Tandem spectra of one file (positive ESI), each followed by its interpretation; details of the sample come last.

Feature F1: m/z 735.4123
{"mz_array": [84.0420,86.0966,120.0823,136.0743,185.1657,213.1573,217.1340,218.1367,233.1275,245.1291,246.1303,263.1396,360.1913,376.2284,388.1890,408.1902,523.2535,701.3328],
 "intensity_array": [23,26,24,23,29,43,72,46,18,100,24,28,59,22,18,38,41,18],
 "assignment": ["","C5H12N+","","C6H8N4+•","C10H21N2O+","","C13H17N2O+","","","C14H17N2O2+","","C14H19N2O3+","C19H26N3O4+","C25H30NO2+","","","",""]}
-> Ion formula probably C39H55N6O8+. This scan alone may not settle the call. RT = 3.0 min.
Ranked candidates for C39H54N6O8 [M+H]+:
CC(C)CC(N)C(=O)NC(C(=O)NC(Cc1ccc(O)cc1)C(=O)N1CCCC1C(=O)NC(Cc1ccccc1)C(=O)N1CCCC1C(=O)O)C(C)C 0.20
not listed 0.80

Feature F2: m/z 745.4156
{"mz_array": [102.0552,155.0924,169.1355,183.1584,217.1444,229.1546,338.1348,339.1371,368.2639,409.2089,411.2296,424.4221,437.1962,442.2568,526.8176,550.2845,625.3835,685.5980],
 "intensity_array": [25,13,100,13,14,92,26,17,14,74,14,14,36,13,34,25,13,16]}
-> Low-mass fragments fit 155.0924 C6H11N4O+, 102.0552 C4H8NO2+. Formula: undetermined. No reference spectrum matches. RT = 3.4 min

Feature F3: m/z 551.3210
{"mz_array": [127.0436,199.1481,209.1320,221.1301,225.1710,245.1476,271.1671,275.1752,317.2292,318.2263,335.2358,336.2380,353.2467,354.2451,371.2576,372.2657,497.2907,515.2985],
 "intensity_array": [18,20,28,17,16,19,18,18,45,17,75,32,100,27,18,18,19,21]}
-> Precursor loses 2 H2O to 515.2985, 3 H2O to 497.2907, C6H12O6 to 371.2576. Formula: undetermined. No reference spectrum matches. RT = 3.4 min

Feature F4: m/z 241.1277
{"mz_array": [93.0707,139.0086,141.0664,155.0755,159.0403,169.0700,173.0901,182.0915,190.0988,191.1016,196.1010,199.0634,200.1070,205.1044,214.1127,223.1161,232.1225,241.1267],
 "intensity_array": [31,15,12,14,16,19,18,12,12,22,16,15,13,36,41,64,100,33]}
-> Low-mass fragments fit 93.0707 C7H9+. Formula: undetermined. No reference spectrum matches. RT = 4.5 min

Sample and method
Organism: Bacteroides ovatus
Instrument: maXis
Strain: Bacteroides ovatus 3_8_47FAA
Extract: methanol
Time: 72 h anaerobic incubation
Medium: fecal culture medium with bile salts
Method: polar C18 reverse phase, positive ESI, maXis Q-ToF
Material: bacterial culture
Study: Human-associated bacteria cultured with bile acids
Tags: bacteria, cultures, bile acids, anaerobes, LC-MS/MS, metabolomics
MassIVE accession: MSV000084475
